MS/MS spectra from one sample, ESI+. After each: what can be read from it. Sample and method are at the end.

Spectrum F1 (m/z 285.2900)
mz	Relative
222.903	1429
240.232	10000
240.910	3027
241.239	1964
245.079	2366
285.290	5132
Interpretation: Tentatively N-[3-(Dimethylamino)propyl]dodecanamide, CCCCCCCCCCCC(=O)NCCCN(C)C or a related isomer (C17H36N2O, [M+H]+). (p = 0.55). It comes off at 262 s.
Possible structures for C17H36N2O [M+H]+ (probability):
N-[3-(Dimethylamino)propyl]dodecanamide, CCCCCCCCCCCC(=O)NCCCN(C)C: 55%
none of these: 45%
Peak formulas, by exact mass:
m/z 240.232 C15H30NO+ (C2H7N lost)
m/z 285.290 C17H37N2O+ precursor

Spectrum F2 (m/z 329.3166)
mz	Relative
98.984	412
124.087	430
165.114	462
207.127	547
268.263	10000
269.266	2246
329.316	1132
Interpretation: [M+H]+ of C19H40N2O2; probably N,N-dimethyl-3-(tetradecanoylamino)propan-1-amine oxide, CCCCCCCCCCCCCC(=O)NCCC[N+](C)(C)[O-] or a near isomer. (p = 0.71). It comes off at 295 s.
Possible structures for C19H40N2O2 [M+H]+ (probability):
N,N-dimethyl-3-(tetradecanoylamino)propan-1-amine oxide, CCCCCCCCCCCCCC(=O)NCCC[N+](C)(C)[O-]: 71%
none of these: 29%
Peak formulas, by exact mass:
m/z 268.263 C17H34NO+ (C2H7NO lost)
m/z 329.316 C19H41N2O2+ precursor

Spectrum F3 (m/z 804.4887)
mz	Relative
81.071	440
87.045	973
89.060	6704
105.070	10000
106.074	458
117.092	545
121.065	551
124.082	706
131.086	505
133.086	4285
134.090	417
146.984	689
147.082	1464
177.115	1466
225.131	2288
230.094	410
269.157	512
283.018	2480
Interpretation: Best ion formula, uncertain: C44H70NO12+. (p = 0.76). It comes off at 315 s.
Peak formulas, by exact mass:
m/z 81.071 C6H9+
m/z 87.045 C4H7O2+
m/z 105.070 C8H9+
m/z 117.092 C6H13O2+
m/z 121.065 C8H9O+
m/z 131.086 C10H11+
m/z 283.018 C7H9NO11+•

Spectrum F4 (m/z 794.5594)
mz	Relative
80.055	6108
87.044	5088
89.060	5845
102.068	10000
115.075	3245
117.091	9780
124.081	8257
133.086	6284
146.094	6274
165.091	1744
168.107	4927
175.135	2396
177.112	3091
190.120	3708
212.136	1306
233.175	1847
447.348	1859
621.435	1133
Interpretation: No confident formula. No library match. It comes off at 391 s.

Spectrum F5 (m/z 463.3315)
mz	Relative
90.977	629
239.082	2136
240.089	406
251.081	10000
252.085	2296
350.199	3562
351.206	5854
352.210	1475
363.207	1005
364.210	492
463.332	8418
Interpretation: Tentatively 1,4-bis(octylamino)anthracene-9,10-dione, CCCCCCCCNc1ccc(NCCCCCCCC)c2c1C(=O)c1ccccc1C2=O or a related isomer (C30H42N2O2, [M+H]+). Likely class: Anthracenes. (p = 0.53). It comes off at 411 s.
Possible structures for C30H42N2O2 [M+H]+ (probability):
1,4-bis(octylamino)anthracene-9,10-dione, CCCCCCCCNc1ccc(NCCCCCCCC)c2c1C(=O)c1ccccc1C2=O: 26%
1,4-bis(2-ethylhexylamino)anthracene-9,10-dione, CCCCC(CC)CNc1ccc(NCC(CC)CCCC)c2c1C(=O)c1ccccc1C2=O: 26%
none of these: 48%
Peak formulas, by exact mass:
m/z 239.082 C14H11N2O2+
m/z 251.081 C15H11N2O2+
m/z 350.199 C22H26N2O2+•
m/z 351.206 C22H27N2O2+
m/z 363.207 C23H27N2O2+
m/z 463.332 C30H43N2O2+ precursor

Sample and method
Sample origin: Zea mays with Bacillus subtilis
MS platform: Q-Exactive
Preparation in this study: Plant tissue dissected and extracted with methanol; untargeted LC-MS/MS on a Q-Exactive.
Treatment: Bacillus subtilis inoculation
Extract: methanol
Material: corn plant tissue
Title: Corn-Bacillus Interaction V
